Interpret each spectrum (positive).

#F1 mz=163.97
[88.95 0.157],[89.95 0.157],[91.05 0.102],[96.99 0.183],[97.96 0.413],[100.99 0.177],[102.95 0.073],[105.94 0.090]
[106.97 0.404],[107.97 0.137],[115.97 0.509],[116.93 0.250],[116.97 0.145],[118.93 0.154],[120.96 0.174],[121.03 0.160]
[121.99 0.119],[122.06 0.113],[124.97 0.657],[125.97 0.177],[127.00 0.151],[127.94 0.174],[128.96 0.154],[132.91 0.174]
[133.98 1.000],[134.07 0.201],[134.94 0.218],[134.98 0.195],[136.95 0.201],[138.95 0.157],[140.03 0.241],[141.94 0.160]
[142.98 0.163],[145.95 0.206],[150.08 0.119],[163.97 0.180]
Reads as inorganic or metal-containing ion. Retention 1.0 min.

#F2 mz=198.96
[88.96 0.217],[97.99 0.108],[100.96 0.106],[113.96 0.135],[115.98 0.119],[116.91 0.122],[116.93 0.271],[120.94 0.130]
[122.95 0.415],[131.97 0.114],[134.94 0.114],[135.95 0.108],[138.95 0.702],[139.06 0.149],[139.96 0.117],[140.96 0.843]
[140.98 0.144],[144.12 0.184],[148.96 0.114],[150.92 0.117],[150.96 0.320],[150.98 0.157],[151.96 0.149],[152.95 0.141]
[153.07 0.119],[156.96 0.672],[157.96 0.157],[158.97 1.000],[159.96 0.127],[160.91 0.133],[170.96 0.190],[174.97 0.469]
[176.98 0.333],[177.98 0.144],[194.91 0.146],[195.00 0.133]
Reads as inorganic or metal-containing ion. Retention 1.0 min.

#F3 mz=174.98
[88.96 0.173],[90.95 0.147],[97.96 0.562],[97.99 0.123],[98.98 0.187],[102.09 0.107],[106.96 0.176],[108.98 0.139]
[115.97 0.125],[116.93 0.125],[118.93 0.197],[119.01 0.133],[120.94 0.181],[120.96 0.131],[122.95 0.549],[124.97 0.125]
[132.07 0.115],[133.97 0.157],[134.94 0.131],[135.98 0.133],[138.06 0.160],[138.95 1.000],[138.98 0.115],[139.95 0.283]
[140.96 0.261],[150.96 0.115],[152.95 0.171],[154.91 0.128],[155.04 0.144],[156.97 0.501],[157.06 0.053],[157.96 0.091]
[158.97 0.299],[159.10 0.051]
Reads as inorganic or metal-containing ion. Retention 1.1 min.

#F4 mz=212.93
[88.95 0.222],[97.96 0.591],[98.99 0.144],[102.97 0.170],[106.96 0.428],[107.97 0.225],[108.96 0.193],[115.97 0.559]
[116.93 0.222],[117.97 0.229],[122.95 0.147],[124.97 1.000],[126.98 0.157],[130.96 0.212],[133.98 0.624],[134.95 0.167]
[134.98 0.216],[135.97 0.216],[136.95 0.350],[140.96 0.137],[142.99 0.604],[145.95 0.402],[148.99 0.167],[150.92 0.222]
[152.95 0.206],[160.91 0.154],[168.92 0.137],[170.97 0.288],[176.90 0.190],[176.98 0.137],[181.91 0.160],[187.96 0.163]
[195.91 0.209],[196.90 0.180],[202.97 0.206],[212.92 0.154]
Reads as inorganic or metal-containing ion. Retention 1.3 min.

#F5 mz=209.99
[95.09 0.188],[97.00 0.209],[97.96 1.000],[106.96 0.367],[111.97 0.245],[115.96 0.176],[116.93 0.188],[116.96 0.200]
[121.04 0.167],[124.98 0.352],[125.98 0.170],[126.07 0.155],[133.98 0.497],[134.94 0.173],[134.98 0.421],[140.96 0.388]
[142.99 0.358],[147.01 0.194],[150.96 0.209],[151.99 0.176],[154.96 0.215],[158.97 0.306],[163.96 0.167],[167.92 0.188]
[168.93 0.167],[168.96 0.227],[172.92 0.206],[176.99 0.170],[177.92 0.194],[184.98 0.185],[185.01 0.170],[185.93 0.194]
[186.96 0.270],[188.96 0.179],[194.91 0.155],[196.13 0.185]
Reads as inorganic or metal-containing ion. Retention 1.4 min.

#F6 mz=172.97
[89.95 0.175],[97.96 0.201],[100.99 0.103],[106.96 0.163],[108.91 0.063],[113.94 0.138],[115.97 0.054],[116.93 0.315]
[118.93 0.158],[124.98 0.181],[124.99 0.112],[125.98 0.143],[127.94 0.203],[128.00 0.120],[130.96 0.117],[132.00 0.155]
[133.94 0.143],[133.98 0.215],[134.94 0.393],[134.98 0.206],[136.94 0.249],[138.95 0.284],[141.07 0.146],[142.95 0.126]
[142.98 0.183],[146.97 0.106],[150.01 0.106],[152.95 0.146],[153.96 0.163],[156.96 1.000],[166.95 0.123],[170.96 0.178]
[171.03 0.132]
Reads as inorganic or metal-containing ion. Retention 1.5 min.

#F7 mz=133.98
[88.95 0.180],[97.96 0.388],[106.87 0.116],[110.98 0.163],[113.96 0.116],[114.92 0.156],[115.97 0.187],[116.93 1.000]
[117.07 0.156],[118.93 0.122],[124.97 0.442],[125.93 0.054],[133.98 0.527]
Reads as inorganic or metal-containing ion. Retention 1.6 min.

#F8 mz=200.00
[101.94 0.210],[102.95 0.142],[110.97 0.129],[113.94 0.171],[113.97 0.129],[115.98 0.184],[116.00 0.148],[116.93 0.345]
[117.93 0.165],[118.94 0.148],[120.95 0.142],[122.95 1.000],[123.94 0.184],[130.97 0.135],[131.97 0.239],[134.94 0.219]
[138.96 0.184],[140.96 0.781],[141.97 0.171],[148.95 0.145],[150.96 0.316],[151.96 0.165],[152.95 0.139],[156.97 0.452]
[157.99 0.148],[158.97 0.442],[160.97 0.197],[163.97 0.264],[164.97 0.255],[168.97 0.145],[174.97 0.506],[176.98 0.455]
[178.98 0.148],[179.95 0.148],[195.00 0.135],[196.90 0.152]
Reads as inorganic or metal-containing ion. Retention 1.6 min.

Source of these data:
Organism or sample type: Porites compressa
Acquired on: maXis
Sample metadata: method: maXis; material: coral; health: bleached
Project: Coral Workshop Data Hawaii Institute of Marine Biology
Tags: coral
